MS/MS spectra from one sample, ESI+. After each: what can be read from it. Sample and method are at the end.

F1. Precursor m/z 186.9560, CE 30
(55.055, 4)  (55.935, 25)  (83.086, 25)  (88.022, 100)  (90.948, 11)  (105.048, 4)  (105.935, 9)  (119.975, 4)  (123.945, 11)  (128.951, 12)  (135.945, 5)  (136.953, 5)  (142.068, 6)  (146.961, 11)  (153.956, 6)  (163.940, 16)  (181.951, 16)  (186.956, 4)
Likely inorganic or metal-containing ion. The spectrum may be mixed. RT 20.0 min.

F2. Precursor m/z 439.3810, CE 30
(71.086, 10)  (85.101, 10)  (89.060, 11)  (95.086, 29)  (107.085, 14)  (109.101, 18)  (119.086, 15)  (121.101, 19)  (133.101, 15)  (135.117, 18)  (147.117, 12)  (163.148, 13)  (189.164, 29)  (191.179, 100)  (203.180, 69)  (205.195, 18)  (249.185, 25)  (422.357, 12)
Best ion formula, uncertain: C23H52NO6+. What was isolated is the M+1 isotope of that ion. The spectrum may be mixed. RT 14.8 min.

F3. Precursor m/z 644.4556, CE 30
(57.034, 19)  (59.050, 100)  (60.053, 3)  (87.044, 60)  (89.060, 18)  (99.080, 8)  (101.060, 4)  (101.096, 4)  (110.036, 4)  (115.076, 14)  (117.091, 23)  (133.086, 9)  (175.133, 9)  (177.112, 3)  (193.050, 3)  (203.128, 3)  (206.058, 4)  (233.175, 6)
Ion C31H66NO12+, likely [M+NH4]+ of C31H62O12; structure open. The spectrum may be mixed. RT 15.1 min.

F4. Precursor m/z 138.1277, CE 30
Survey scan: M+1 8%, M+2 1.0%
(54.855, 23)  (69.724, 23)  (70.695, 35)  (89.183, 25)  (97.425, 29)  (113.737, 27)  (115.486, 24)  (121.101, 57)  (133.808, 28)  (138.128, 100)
Precursor loses NH3 to 121.101. The ion is C9H16N+. A better scan would help confirm this. Some main peaks are unassigned, so the spectrum may be mixed. RT 18.0 min.

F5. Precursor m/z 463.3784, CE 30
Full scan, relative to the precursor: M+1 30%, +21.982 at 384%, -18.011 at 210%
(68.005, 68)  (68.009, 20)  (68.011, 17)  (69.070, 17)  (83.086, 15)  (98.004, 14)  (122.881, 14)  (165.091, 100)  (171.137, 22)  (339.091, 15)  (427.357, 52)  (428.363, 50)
Precursor loses 2 H2O to 427.357. Best ion formula, uncertain: C29H51O4+. RT 15.3 min.

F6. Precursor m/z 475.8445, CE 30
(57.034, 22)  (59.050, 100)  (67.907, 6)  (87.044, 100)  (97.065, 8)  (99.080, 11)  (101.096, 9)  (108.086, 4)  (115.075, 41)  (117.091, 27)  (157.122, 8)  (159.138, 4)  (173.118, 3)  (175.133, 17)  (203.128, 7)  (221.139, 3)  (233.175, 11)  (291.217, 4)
By mass alone: 117.091 C6H13O2+, 115.075 C6H11O2+, 99.080 C6H11O+, 87.044 C4H7O2+, 59.050 C3H7O+. No formula scored well. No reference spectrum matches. The spectrum may be mixed. RT 14.8 min.

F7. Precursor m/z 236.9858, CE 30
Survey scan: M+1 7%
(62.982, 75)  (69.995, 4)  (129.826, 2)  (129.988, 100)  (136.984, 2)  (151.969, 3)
Likely inorganic or metal-containing ion. RT 18.0 min.

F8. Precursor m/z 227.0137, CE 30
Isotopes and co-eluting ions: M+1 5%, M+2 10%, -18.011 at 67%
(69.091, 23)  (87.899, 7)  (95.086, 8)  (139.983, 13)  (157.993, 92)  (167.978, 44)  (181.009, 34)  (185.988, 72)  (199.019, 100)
Precursor loses CO to 199.019, CH2O2 to 181.009. No formula scored well. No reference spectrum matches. RT 18.7 min.

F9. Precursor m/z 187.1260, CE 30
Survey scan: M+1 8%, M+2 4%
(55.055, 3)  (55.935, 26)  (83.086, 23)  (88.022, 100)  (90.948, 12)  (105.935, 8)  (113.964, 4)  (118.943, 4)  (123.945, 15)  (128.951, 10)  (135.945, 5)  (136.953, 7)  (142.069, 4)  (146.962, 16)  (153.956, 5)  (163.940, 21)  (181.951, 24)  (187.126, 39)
Peaks explained: 88.022 C3H6NS+, 83.086 C6H11+. [M+H]+ of C9H18N2S; a weak lead is 3-cyclohexyl-1,1-dimethylthiourea, CN(C)C(=S)NC1CCCCC1 or something close to it. RT 19.4 min.

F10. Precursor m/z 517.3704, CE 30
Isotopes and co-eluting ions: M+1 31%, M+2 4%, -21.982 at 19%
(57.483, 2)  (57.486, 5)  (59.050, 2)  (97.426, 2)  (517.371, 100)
The ion is C26H54NaO8+. Another ion of the same compound would help confirm this. RT 14.4 min.

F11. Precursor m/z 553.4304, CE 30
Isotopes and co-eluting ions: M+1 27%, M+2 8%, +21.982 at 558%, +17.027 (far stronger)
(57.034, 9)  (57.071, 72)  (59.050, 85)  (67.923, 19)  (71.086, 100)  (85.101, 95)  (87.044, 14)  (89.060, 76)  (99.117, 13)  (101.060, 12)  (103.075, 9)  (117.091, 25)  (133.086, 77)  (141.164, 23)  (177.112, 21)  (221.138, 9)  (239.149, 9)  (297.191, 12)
Assigned ions: 85.101 C6H13+, 71.086 C5H11+. Ion C29H61O9+, likely [M+H]+ of C29H60O9; structure open. Likely class: Organooxygen compounds. RT 14.6 min.
Chance of each structure for C29H60O9 [M+H]+: 8% CCCCCCCCCCCCCOCCOCCOCCOCCOCCOCCOCCOCCO; 6% CCCCCCCCCCCCOCC(C)OCCOCCOCCOCCOCCOCCOCCO; 86% other

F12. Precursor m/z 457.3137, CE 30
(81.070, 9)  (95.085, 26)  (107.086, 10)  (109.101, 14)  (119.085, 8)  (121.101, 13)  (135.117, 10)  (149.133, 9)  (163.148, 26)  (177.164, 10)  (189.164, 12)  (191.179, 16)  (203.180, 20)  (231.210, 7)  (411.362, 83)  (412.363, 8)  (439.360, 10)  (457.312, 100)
Ion C23H46NaO7+, likely [M+Na]+ of C23H46O7; structure open. Another ion of the same compound would help confirm this. The spectrum may be mixed. RT 14.8 min.

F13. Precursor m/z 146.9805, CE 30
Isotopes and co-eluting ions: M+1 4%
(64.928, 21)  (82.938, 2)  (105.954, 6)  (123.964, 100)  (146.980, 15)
Likely magnesium adduct ion: MgC2H4N2O2Cl+. RT 18.1 min.

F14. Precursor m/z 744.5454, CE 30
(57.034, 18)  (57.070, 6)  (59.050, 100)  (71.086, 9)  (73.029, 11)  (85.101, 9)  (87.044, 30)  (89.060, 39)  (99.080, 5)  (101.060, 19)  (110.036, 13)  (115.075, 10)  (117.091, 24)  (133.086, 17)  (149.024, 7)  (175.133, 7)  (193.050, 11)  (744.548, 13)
Best ion formula, uncertain: C37H78NO13+. This spectrum alone may not be enough to confirm it. The spectrum may be mixed. RT 14.6 min.

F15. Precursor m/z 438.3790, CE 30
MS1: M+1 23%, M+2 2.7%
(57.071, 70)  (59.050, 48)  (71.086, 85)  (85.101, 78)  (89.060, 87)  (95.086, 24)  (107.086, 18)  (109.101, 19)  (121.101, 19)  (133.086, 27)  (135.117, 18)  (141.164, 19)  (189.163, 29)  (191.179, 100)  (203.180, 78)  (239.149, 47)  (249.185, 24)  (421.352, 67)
Precursor loses NH3 to 421.352. Ion C23H52NO6+, likely [M+NH4]+ of C23H48O6; structure open. Likely class: Organooxygen compounds. A better scan would help confirm this. RT 14.8 min.
Chance of each structure for C23H48O6 [M+NH4]+: 13% CCCCCCCCCCOCC(C)OCC(C)OCC(C)OCCOCCO (in silico); 87% other

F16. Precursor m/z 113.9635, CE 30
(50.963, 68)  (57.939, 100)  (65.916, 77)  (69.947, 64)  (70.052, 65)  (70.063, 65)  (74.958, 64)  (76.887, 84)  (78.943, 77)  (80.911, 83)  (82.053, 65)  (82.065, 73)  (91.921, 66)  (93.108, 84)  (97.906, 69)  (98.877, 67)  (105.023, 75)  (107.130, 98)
Likely inorganic or metal-containing ion. The spectrum may be mixed. RT 19.6 min.

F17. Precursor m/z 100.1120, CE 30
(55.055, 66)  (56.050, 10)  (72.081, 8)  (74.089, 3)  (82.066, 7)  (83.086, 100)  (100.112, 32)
Precursor loses NH3 to 83.086, C2H7N to 55.055. Ion C6H14N+, likely [M+H]+ of C6H13N; structure open. The spectrum may be mixed. RT 14.5 min.
Chance of each structure for C6H13N [M+H]+: 21% Cyclohexylamine, NC1CCCCC1; 5% CC1CCCCN1; 74% other

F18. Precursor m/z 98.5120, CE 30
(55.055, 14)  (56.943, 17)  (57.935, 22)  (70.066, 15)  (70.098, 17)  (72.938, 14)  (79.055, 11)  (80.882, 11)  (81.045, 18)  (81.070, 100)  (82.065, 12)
No formula scored well. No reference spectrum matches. RT 18.0 min.

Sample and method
Mass spectrometer: Thermo Scientific Q Exactive Plus
